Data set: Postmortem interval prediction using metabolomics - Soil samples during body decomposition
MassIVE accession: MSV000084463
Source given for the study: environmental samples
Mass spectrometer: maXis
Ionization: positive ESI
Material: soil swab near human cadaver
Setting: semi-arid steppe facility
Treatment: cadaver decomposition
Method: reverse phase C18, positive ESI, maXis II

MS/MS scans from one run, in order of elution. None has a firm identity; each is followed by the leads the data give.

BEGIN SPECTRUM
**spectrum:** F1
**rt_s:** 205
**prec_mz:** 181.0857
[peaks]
105.0102 : 21
105.0341 : 100 (C7H5O+ (loss of C3H8O2))
106.0408 : 4
107.0366 : 8
123.0438 : 23 (C7H7O2+ (loss of C3H6O))
135.1069 : 6
141.9534 : 6
156.1356 : 5
164.0738 : 5
165.0906 : 5
171.9892 : 7
181.0882 : 40
END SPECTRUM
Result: C10H13O3+; most likely C10H12O3 as [M+H]+. No structure assigned. Likely class: Benzene and substituted derivatives. A better scan would help confirm this. Confidence 0.92.
Structure candidates for C10H12O3 [M+H]+, most likely first: 3-hydroxypropyl benzoate, O=C(OCCCO)c1ccccc1: 0.38; 2-hydroxypropyl benzoate, CC(O)COC(=O)c1ccccc1: 0.11; 2-phenyl-1,3-dioxan-2-ol, OC1(c2ccccc2)OCCCO1: 0.05; not listed: 0.46

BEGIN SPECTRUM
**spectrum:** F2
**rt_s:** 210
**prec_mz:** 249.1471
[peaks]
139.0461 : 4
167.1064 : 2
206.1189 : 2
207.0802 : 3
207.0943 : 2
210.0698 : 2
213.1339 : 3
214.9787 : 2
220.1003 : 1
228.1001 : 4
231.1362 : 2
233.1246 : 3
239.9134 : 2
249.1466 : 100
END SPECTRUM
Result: Best ion formula, uncertain: C13H22NaO3+. This ion alone may not settle the call.

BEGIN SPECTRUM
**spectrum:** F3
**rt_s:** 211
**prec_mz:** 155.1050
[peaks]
93.0716 : 9 (C7H9+ (loss of C2H6O2))
95.0845 : 29 (C7H11+ (loss of C2H4O2))
99.0425 : 5 (C5H7O2+ (loss of C4H8))
101.0613 : 3 (C5H9O2+ (loss of C4H6))
105.0368 : 5
109.1010 : 18 (C8H13+ (loss of CH2O2))
110.1041 : 5
113.0626 : 5
113.0986 : 4
119.0818 : 9
127.1092 : 5
137.0906 : 18
142.0470 : 3
155.1068 : 100 (precursor)
END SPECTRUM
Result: C9H15O2+; most likely C9H14O2 as [M+H]+. No structure assigned. A better scan would help confirm this. Confidence 0.86.
Structure candidates for C9H14O2 [M+H]+, most likely first: 5-pent-1-enyloxolan-2-one, CCCC=CC1CCC(=O)O1: 0.13; 5-(3-methylbut-1-enyl)oxolan-2-one, CC(C)C=CC1CCC(=O)O1: 0.04; not listed: 0.83
